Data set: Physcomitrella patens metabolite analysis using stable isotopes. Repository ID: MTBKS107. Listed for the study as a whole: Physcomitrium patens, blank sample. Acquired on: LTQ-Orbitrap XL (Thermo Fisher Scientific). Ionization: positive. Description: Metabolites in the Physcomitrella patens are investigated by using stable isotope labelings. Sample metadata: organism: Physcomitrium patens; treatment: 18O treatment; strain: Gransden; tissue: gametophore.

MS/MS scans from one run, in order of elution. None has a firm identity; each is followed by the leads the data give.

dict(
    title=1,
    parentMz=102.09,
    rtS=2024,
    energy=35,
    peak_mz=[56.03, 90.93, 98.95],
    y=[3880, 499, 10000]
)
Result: Ion formula probably C5H12NO+. A better scan would help confirm this.

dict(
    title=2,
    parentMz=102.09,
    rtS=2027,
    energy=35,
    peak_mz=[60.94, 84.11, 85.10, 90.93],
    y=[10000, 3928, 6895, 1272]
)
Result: Ion formula probably C5H12NO+. A better scan would help confirm this.

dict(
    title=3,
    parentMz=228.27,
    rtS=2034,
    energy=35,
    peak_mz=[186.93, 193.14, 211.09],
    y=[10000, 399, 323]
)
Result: Ion formula probably C15H34N+.

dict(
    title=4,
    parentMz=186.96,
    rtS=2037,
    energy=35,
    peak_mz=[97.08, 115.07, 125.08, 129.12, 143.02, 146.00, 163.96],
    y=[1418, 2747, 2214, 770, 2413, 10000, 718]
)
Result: Reads as inorganic or metal-containing ion. A better scan would help confirm this.

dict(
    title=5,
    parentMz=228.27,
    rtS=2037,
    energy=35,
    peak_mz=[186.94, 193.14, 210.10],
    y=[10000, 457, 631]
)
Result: Ion formula probably C15H34N+.

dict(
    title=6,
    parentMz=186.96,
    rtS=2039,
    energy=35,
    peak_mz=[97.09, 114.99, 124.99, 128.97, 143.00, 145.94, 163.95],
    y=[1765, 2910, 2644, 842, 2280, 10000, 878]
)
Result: Reads as inorganic or metal-containing ion. A better scan would help confirm this.

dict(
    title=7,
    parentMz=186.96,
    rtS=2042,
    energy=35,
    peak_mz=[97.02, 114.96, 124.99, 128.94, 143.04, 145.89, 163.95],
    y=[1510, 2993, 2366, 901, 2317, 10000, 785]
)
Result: Reads as inorganic or metal-containing ion. A better scan would help confirm this.

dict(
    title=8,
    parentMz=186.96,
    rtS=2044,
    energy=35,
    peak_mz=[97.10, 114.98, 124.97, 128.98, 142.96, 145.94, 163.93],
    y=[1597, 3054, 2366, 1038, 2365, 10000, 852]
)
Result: Reads as inorganic or metal-containing ion.

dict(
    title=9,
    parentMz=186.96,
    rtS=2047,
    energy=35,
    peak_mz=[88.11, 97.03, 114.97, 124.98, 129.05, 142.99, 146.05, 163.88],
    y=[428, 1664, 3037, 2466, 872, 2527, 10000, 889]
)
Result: Reads as inorganic or metal-containing ion. A better scan would help confirm this.

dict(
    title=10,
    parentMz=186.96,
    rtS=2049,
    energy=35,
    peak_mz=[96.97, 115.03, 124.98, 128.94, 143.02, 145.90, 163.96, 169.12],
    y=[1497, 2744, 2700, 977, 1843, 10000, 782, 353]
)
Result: Reads as inorganic or metal-containing ion. A better scan would help confirm this.

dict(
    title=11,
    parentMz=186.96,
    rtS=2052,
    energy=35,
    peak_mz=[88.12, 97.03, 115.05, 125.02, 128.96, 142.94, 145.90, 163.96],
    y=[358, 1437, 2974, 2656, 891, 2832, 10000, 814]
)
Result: Reads as inorganic or metal-containing ion. A better scan would help confirm this.

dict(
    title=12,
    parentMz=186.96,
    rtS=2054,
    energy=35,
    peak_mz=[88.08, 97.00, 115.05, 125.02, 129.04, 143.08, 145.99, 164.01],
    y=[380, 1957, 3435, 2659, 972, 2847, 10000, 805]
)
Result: Reads as inorganic or metal-containing ion. A better scan would help confirm this.

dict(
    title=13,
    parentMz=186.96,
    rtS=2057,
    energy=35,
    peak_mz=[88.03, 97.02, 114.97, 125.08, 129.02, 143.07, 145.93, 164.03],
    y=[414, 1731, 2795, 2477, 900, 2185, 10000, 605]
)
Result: Reads as inorganic or metal-containing ion. A better scan would help confirm this.

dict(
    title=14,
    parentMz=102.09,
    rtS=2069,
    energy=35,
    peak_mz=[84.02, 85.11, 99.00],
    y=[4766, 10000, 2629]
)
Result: Ion formula probably C5H12NO+.

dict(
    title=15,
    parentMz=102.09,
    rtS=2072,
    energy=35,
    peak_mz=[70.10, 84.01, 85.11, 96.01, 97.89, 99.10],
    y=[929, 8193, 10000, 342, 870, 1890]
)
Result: Ion formula probably C5H12NO+.

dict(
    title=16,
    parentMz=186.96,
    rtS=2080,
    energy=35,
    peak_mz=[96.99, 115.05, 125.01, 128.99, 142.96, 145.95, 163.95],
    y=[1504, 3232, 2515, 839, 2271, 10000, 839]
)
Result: Reads as inorganic or metal-containing ion.

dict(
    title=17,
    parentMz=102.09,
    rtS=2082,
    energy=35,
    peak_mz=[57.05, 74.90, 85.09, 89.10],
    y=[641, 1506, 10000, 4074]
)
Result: Ion formula probably C5H12NO+.

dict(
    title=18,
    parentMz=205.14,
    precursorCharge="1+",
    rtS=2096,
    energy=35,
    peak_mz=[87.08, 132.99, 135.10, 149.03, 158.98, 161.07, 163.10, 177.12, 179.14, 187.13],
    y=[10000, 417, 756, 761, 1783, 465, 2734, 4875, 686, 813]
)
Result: Ion formula probably C10H21O4+.

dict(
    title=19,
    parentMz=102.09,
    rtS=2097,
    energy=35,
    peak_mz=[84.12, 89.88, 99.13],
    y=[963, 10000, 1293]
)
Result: Ion formula C5H12NO+; adduct and structure open. A better scan would help confirm this.

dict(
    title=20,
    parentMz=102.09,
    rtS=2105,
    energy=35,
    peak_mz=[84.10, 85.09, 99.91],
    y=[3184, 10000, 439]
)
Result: Ion formula probably C5H12NO+.

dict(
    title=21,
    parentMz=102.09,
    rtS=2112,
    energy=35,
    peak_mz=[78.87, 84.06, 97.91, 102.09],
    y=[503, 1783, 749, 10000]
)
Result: Ion formula probably C5H12NO+. A better scan would help confirm this.

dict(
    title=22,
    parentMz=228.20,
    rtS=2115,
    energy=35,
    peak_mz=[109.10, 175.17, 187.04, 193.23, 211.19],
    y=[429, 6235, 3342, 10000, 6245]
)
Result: Ion formula probably C13H26NO2+. A better scan would help confirm this.

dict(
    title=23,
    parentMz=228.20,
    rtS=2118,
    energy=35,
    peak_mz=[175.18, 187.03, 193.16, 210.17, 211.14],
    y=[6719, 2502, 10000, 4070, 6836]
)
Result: Ion formula probably C13H26NO2+. A better scan would help confirm this.

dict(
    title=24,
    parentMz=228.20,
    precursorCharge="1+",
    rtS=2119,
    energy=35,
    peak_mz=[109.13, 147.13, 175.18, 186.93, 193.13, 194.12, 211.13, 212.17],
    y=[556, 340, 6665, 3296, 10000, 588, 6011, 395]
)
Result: Ion formula probably C13H26NO2+. A better scan would help confirm this.

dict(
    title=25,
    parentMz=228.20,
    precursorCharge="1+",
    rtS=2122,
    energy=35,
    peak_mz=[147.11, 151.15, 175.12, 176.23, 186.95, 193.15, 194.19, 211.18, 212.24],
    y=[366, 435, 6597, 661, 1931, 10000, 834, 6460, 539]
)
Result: Ion formula probably C13H26NO2+. A better scan would help confirm this.

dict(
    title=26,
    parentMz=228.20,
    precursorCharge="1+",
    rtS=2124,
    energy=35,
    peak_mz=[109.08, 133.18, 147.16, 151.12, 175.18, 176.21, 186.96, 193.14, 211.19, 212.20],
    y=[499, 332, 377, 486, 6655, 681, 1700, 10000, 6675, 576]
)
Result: Ion formula probably C13H26NO2+. A better scan would help confirm this.

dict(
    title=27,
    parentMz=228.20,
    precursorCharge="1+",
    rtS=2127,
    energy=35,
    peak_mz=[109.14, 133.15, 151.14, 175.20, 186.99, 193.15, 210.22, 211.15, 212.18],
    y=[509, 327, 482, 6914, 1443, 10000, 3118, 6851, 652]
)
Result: Ion formula probably C13H26NO2+. A better scan would help confirm this.

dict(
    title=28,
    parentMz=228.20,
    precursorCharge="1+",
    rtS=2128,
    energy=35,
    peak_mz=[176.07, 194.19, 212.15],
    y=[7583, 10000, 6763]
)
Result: Ion formula probably C13H26NO2+.

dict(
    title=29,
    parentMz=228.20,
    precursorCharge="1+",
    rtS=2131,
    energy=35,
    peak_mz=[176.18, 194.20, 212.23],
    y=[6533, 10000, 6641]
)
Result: Ion formula probably C13H26NO2+.

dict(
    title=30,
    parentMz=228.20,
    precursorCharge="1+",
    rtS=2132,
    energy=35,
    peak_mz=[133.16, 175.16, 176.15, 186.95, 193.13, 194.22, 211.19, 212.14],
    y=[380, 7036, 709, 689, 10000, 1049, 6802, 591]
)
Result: Ion formula probably C13H26NO2+. A better scan would help confirm this.

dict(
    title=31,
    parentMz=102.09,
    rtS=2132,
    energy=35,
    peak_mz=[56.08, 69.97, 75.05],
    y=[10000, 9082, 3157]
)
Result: Ion formula probably C5H12NO+.

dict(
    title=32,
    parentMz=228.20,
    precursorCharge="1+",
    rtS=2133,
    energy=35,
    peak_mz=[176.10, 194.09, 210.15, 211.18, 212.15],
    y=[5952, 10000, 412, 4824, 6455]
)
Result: Ion formula probably C13H26NO2+. A better scan would help confirm this.

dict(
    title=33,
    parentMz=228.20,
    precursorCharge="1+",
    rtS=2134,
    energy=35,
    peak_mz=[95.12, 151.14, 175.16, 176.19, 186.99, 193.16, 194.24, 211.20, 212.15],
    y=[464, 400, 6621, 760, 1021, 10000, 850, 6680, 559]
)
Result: Ion formula C13H26NO2+; adduct and structure open. A better scan would help confirm this.

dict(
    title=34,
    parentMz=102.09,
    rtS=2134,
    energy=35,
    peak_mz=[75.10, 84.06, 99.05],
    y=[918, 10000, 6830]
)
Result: Ion formula probably C5H12NO+. A better scan would help confirm this.
